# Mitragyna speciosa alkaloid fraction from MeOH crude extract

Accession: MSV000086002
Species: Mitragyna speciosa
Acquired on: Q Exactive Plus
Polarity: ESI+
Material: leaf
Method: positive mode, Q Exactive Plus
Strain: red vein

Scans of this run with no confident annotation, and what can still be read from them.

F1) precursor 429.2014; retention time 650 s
[75.0444,15] (C3H7O2+)
[82.0654,6] (C5H8N+)
[108.0808,30] (C7H10N+)
[110.0966,14] (C7H12N+)
[115.0391,18] (C5H7O3+)
[122.0967,7] (C8H12N+)
[129.0546,15] (C6H9O3+)
[146.0960,6] (C10H12N+)
[152.0705,8] (C8H10NO2+)
[160.0756,6] (C10H10NO+)
[178.0863,11] (C10H12NO2+)
[206.1172,13] (C12H16NO2+)
[226.1435,21] (C12H20NO3+)
[238.1436,100] (C13H20NO3+)
[399.1958,7]
[403.2221,61]
[413.2066,24]
[429.2026,90] (C23H29N2O6+ (precursor))
Interpretation: Likely formula C23H28N2O6 ([M+H]+, ion C23H29N2O6+).

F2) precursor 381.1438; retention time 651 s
[80.9479,4]
[185.0712,7] (C11H9N2O+)
[223.0862,27] (C14H11N2O+)
[224.0896,5]
[251.1171,14] (C16H15N2O+)
[252.1245,10]
[263.0801,4] (C16H11N2O2+)
[275.1172,8] (C18H15N2O+)
[277.1337,6] (C18H17N2O+)
[289.1345,3] (C19H17N2O+ (C2H4O4 lost))
[291.1502,4] (C19H19N2O+ (C2H2O4 lost))
[303.1131,10] (C19H15N2O2+ (C2H6O3 lost))
[319.1435,7] (C20H19N2O2+ (CH2O3 lost))
[321.1227,4] (C19H17N2O3+ (C2H4O2 lost))
[337.1546,7] (C20H21N2O3+ (CO2 lost))
[363.1328,9] (C21H19N2O4+ (H2O lost))
[364.1342,3]
[381.1440,100] (C21H21N2O5+ (precursor))
Interpretation: Likely formula C21H20N2O5 ([M+H]+, ion C21H21N2O5+).

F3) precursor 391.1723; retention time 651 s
[57.0702,6] (C4H9+)
[71.0858,8] (C5H11+)
[100.9295,2]
[149.0232,72] (C8H5O3+)
[150.0260,5]
[164.0715,2]
[167.0341,10] (C8H7O4+)
[171.8847,2]
[209.7799,2]
[329.6932,2]
[391.1724,100] (C19H28NaO7+ (precursor))
Interpretation: Tentative composition C19H28NaO7+.

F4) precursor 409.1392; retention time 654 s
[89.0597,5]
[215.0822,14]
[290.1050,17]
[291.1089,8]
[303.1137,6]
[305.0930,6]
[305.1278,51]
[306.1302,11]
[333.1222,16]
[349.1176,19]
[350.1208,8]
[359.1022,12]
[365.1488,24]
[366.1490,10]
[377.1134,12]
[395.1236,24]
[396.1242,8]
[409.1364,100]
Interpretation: Ranked ion formulas (unconfirmed): C22H21N2O6+ (score 0.43, explains 82%); C20H20F3N2O4+ (score 0.16, explains 86%). Losses from the precursor: CH4O to 377.1134, CO2 to 365.1488, C2H4O2 to 349.1176. Low-mass fragments fit 89.0597 C4H9O2+.

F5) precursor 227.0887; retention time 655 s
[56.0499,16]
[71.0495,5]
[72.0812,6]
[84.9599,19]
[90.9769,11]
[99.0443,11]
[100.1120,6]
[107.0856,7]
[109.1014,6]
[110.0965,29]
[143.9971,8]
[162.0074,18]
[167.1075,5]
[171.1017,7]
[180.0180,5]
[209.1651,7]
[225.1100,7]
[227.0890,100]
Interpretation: Low-mass fragments fit 99.0443 C5H7O2+, 71.0495 C4H7O+.

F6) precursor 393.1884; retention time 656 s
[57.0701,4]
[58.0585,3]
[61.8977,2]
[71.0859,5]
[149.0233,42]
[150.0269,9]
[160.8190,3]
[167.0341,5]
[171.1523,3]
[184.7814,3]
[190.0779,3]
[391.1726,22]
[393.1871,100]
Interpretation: Low-mass fragments fit 71.0859 C5H11+, 57.0701 C4H9+.

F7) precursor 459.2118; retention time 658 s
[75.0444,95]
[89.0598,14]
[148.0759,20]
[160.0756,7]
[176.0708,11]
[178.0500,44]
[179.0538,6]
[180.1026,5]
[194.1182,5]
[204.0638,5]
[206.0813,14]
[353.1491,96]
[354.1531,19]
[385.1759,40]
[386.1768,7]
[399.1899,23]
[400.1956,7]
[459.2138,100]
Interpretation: Ranked ion formulas (unconfirmed): C24H31N2O7+ (score 0.35, explains 88%). Losses from the precursor: C2H4O2 to 399.1899. Low-mass fragments fit 89.0598 C4H9O2+, 75.0444 C3H7O2+.

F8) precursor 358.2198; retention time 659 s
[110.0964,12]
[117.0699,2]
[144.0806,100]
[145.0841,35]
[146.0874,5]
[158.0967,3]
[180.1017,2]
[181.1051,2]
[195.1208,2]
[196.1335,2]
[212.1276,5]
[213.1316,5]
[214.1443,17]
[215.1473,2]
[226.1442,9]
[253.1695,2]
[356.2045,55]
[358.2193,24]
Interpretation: Likely formula C21H28N2O3 ([M+H]+, ion C21H29N2O3+). Class: Corynanthean-type alkaloids. The selected precursor is its M+1 isotope peak.

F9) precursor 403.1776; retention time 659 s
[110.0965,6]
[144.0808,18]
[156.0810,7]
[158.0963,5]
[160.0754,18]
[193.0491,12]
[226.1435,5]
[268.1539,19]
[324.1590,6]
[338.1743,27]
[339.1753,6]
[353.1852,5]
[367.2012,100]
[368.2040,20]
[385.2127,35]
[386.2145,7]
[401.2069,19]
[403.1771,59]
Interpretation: Losses from the precursor: HCl to 367.2012. Low-mass fragments fit 158.0963 C11H12N+, 156.0810 C11H10N+, 144.0808 C10H10N+, 110.0965 C7H12N+.

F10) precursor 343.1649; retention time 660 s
[83.0495,2]
[89.0600,8]
[133.0859,3]
[174.0914,3]
[213.1019,3]
[214.1082,1]
[255.1129,9] (C15H15N2O2+ (C4H8O2 lost))
[256.1165,1]
[267.1132,3]
[268.1203,3]
[283.1440,88] (C17H19N2O2+ (C2H4O2 lost))
[284.1471,19]
[285.1497,2]
[301.1402,8]
[302.1452,2]
[327.1347,2]
[327.2015,4]
[343.1649,100] (C19H23N2O4+ (precursor))
Interpretation: Tentative composition C19H23N2O4+.

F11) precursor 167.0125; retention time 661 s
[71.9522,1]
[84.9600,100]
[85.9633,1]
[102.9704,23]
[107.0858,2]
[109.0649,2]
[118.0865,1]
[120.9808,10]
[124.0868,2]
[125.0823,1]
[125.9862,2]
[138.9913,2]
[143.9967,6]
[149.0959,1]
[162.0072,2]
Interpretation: Reads as inorganic or metal-containing ion.

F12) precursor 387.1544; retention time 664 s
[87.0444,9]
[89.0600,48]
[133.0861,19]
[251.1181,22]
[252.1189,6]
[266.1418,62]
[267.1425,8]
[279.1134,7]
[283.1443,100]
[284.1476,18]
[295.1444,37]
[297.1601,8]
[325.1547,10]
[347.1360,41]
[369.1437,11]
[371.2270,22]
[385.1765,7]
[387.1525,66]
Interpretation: Losses from the precursor: H2O to 369.1437. Low-mass fragments fit 89.0600 C4H9O2+, 87.0444 C4H7O2+.

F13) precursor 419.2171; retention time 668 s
[110.0963,8] (C7H12N+)
[124.1119,6] (C8H14N+)
[174.0913,90] (C11H12NO+)
[175.0957,11]
[190.0863,16] (C11H12NO2+)
[191.0899,16]
[192.0925,8]
[200.1264,11]
[212.1279,10] (C11H18NO3+)
[228.1227,5] (C11H18NO4+)
[283.1797,5] (C18H23N2O+)
[373.2126,25] (C21H29N2O4+ (CH2O2 lost))
[374.2142,7]
[383.1954,6] (C22H27N2O4+ (2 H2O lost))
[401.2087,19] (C22H29N2O5+ (H2O lost))
[402.2082,7]
[417.2315,30]
[419.2174,100] (C22H31N2O6+ (precursor))
Interpretation: Tentative composition C22H31N2O6+.

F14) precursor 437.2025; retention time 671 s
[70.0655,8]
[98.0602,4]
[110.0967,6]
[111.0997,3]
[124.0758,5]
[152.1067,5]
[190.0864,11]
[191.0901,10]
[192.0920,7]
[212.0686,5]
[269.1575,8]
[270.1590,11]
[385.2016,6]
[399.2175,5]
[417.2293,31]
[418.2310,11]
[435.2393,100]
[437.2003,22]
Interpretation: Composition C23H30N2NaO5+; not identified further. Another ion of the same compound would help confirm this. Much of the strong signal is not assigned to this ion.

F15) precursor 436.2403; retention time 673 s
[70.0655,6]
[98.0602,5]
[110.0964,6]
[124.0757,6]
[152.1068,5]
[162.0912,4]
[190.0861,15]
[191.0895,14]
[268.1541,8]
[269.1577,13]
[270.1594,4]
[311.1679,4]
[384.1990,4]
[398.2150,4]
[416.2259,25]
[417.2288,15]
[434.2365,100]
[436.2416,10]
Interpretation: Low-mass fragments fit 110.0964 C7H12N+, 70.0655 C4H8N+.
